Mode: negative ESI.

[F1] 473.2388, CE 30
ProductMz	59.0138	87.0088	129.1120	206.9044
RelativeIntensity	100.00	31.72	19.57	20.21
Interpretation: Ion formula probably C23H37O10-. This ion alone may not settle the call. (p = 0.75) The spectrum may be mixed. Retention time: 10.8 min.
Peaks:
- m/z 59.0138 C2H3O2-
- m/z 87.0088 C3H3O3-

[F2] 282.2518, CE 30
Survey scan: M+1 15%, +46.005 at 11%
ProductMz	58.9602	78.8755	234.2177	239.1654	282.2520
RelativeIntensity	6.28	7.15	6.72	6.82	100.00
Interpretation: Ion formula probably C18H33O2-. What was isolated is the M+1 isotope of that ion. Retention time: 10.8 min.

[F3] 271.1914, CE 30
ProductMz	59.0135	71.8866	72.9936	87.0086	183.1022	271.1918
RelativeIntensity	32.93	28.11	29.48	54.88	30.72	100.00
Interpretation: Ion formula probably C15H27O4-. (p = 0.86) The spectrum may be mixed. Retention time: 10.8 min.
Peaks:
- m/z 59.0135 C2H3O2-
- m/z 72.9936 C2HO3-
- m/z 87.0086 C3H3O3-
- m/z 183.1022 C10H15O3-
- m/z 271.1918 C15H27O4- precursor

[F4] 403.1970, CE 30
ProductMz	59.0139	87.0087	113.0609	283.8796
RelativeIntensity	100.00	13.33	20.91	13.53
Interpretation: Ion formula probably C19H31O9-. (p = 0.85) The spectrum may be mixed. Retention time: 10.8 min.
Peaks:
- m/z 59.0139 C2H3O2-
- m/z 87.0087 C3H3O3-
- m/z 113.0609 C6H9O2-

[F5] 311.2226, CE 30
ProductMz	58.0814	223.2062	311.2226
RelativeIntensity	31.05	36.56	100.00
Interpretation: Ion formula C18H31O4-; adduct and structure open. This scan alone may not settle the call. (p = 0.95) The spectrum may be mixed. Retention time: 10.9 min.
Peaks:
- m/z 223.2062 C15H27O-
- m/z 311.2226 C18H31O4- precursor

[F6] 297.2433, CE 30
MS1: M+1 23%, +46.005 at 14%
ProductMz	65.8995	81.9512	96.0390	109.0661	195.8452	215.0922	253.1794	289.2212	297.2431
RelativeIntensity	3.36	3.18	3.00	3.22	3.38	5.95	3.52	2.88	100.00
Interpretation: Ion formula probably C18H33O3-. Retention time: 10.9 min.

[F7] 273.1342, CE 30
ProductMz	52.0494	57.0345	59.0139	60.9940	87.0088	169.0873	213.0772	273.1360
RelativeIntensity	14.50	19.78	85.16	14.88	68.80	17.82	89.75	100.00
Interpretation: Candidate ion formulas, none certain: C13H21O6- (score 0.95, explains 82%). The first would be C13H22O6 as [M-H]-. Under C13H21O6-: fragment formulas: 213.0772 C10H13O5-, 169.0873 C9H13O3-, 87.0088 C3H3O3-, 60.9940 CHO3-, 59.0139 C2H3O2-, 57.0345 C3H5O-. The spectrum may be mixed. Retention time: 10.8 min.

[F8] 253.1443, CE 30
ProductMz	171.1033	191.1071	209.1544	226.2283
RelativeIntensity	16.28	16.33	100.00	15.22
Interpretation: C14H21O4-; most likely C14H22O4 as [M-H]-. No structure assigned. (p = 0.85) The spectrum may be mixed. Retention time: 10.8 min.
Peaks:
- m/z 171.1033 C9H15O3-
- m/z 191.1071 C12H15O2-
- m/z 209.1544 C13H21O2-
Ranked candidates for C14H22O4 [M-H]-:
- C=C1C(=O)OC(CCCCCCCC)C1C(=O)O 26%
- 4-methyl-2-octyl-5-oxo-2H-furan-3-carboxylic acid, CCCCCCCCC1OC(=O)C(C)=C1C(=O)O 4%
- other 70%

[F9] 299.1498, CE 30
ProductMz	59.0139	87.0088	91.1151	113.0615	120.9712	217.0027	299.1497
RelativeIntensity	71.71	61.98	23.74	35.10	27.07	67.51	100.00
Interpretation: Ion formula C15H23O6-; adduct and structure open. This scan alone may not settle the call. (p = 0.96) The spectrum may be mixed. Retention time: 10.8 min.
Peaks:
- m/z 59.0139 C2H3O2-
- m/z 87.0088 C3H3O3-
- m/z 113.0615 C6H9O2-
- m/z 299.1497 C15H23O6- precursor

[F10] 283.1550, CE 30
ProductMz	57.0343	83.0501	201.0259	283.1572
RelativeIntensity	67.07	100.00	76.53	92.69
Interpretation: Ion formula C15H23O5-; adduct and structure open. This scan alone may not settle the call. (p = 0.93) The spectrum may be mixed. Retention time: 10.8 min.
Peaks:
- m/z 57.0343 C3H5O-
- m/z 83.0501 C5H7O-
- m/z 283.1572 C15H23O5- precursor

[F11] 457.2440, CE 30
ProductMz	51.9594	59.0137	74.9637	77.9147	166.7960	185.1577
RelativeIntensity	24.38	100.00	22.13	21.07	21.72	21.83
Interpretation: Ion formula probably C23H37O9-. This scan alone may not settle the call. Some main peaks are unassigned, so the spectrum may be mixed. The spectrum may be mixed. Retention time: 10.9 min.

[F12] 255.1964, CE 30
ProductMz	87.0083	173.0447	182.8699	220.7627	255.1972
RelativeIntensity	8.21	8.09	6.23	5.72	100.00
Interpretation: Ion formula probably C15H27O3-. The spectrum may be mixed. Retention time: 10.8 min.

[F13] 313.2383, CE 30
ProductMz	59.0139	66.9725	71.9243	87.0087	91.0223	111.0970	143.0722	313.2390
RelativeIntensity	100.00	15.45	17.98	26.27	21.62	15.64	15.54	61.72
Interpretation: Ion formula probably C18H33O4-. This scan alone may not settle the call. (p = 0.89) The spectrum may be mixed. Retention time: 10.8 min.
Peaks:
- m/z 59.0139 C2H3O2-
- m/z 87.0087 C3H3O3-
- m/z 143.0722 C7H11O3-
- m/z 313.2390 C18H33O4- precursor

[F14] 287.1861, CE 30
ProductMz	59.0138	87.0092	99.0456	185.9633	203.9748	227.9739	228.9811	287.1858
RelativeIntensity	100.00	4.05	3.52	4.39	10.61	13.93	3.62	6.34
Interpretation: Ion formula probably C15H27O5-. This ion alone may not settle the call. (p = 0.82) The spectrum may be mixed. Retention time: 10.8 min.
Peaks:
- m/z 59.0138 C2H3O2-
- m/z 87.0092 C3H3O3-
- m/z 287.1858 C15H27O5- precursor

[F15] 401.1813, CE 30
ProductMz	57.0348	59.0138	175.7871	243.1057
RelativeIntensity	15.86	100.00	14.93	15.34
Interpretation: Ion formula probably C19H29O9-. (p = 0.63) The spectrum may be mixed. Retention time: 10.8 min.
Peaks:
- m/z 57.0348 C3H5O-
- m/z 59.0138 C2H3O2-

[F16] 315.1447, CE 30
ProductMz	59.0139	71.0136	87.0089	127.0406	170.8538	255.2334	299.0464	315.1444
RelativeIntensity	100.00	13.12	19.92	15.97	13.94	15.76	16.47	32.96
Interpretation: Ion formula C15H23O7-; adduct and structure open. This scan alone may not settle the call. (p = 0.92) The spectrum may be mixed. Retention time: 10.8 min.
Peaks:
- m/z 59.0139 C2H3O2-
- m/z 71.0136 C3H3O2-
- m/z 87.0089 C3H3O3-
- m/z 127.0406 C6H7O3-
- m/z 315.1444 C15H23O7- precursor

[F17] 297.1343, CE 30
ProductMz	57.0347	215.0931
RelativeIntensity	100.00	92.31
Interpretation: Ion formula probably C15H21O6-. This scan alone may not settle the call. (p = 0.85) The spectrum may be mixed. Retention time: 10.8 min.
Peaks:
- m/z 57.0347 C3H5O-
- m/z 215.0931 C10H15O5-

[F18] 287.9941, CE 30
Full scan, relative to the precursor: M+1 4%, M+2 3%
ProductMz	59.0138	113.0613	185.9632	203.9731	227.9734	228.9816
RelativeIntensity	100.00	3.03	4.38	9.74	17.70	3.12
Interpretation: Candidate ion formulas, none certain: C8H8N3O5P2- (score 0.67, explains 67%); C6H11NO8PS- (score 0.26, explains 67%). The first would be C8H9N3O5P2 as [M-H]-. Under C8H8N3O5P2-: main product ions: 227.9734 C6H4N3O3P2-, 203.9731 C4H4N3O3P2-, 59.0138 C2H3O2-. Precursor loses C2H4O2 to 227.9734. Retention time: 10.8 min.

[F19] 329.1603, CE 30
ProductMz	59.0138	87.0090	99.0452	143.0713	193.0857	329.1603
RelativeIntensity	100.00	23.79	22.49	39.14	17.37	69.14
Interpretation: Ion formula C16H25O7-; adduct and structure open. This scan alone may not settle the call. (p = 0.95) The spectrum may be mixed. Retention time: 10.9 min.
Peaks:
- m/z 59.0138 C2H3O2-
- m/z 87.0090 C3H3O3-
- m/z 99.0452 C5H7O2-
- m/z 143.0713 C7H11O3-
- m/z 329.1603 C16H25O7- precursor

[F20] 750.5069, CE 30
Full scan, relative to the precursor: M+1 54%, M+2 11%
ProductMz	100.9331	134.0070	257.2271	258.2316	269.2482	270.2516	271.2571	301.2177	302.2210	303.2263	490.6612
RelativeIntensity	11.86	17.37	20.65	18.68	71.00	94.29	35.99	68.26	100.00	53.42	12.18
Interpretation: Ion formula C42H73NO8P-; adduct and structure open. Some main peaks are unassigned, so the spectrum may be mixed. Retention time: 10.8 min.

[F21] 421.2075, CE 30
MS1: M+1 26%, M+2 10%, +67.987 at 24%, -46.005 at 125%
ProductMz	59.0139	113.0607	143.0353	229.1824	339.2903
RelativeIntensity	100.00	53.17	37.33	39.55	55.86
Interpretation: Ion formula probably C19H33O10-. This scan alone may not settle the call. (p = 0.71). Retention time: 10.8 min.
Peaks:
- m/z 59.0139 C2H3O2-
- m/z 113.0607 C6H9O2-
- m/z 143.0353 C6H7O4-

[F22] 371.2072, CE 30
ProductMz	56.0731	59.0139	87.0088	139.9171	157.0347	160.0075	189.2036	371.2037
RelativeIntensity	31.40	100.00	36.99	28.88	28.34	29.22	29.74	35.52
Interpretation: Ion formula C19H31O7-; adduct and structure open. This scan alone may not settle the call. (p = 0.93) The spectrum may be mixed. Retention time: 10.8 min.
Peaks:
- m/z 59.0139 C2H3O2-
- m/z 87.0088 C3H3O3-
- m/z 157.0347 C3H9O7-
- m/z 371.2037 C19H31O7- precursor

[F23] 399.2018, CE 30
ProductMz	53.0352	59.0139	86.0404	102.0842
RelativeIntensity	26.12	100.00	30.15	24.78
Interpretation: Ion formula probably C20H31O8-. (p = 0.85) The spectrum may be mixed. Retention time: 10.8 min.
Peaks:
- m/z 59.0139 C2H3O2-

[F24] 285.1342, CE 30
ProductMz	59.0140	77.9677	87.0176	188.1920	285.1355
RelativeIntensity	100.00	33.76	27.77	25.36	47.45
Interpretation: Ion formula C14H21O6-; adduct and structure open. This scan alone may not settle the call. (p = 0.90) The spectrum may be mixed. Retention time: 10.8 min.
Peaks:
- m/z 59.0140 C2H3O2-
- m/z 285.1355 C14H21O6- precursor

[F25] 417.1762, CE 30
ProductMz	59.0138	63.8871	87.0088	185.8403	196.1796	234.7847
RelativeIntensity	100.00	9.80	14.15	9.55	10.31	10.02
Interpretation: Ion formula probably C19H29O10-. (p = 0.65) The spectrum may be mixed. Retention time: 10.9 min.
Peaks:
- m/z 59.0138 C2H3O2-
- m/z 87.0088 C3H3O3-

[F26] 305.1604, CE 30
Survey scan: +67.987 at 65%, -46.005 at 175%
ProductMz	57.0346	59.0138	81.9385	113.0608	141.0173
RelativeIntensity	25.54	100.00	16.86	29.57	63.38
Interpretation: Ion formula probably C14H25O7-. This scan alone may not settle the call. (p = 0.82). Retention time: 10.8 min.
Peaks:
- m/z 57.0346 C3H5O-
- m/z 59.0138 C2H3O2-
- m/z 113.0608 C6H9O2-

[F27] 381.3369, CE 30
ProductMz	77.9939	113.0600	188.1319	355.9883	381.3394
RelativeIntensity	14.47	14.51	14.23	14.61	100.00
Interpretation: Ion formula C24H45O3-; adduct and structure open. This scan alone may not settle the call. The spectrum may be mixed. Retention time: 10.9 min.

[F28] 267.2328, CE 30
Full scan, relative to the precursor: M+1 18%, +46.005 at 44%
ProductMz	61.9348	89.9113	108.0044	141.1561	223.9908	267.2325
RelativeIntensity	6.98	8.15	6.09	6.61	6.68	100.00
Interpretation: Ion formula C17H31O2-; adduct and structure open. May be an in-source fragment. Retention time: 10.8 min.

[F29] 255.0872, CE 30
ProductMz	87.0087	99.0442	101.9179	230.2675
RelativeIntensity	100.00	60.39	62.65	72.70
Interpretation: Ion formula probably C12H15O6-. (p = 0.72) The spectrum may be mixed. Retention time: 10.8 min.
Peaks:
- m/z 87.0087 C3H3O3-
- m/z 99.0442 C5H7O2-

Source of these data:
Organism: Caenorhabditis elegans
Acquired on: Thermo Orbitrap ID-X Tribrid
Medium: NGM plates with OP50, 51 mM NaCl
Genotype: osm-8(dr170) mutant
Method: negative mode lipidomics, C18
Time: day 1 adult
Material: whole worms (day 1 adults)
This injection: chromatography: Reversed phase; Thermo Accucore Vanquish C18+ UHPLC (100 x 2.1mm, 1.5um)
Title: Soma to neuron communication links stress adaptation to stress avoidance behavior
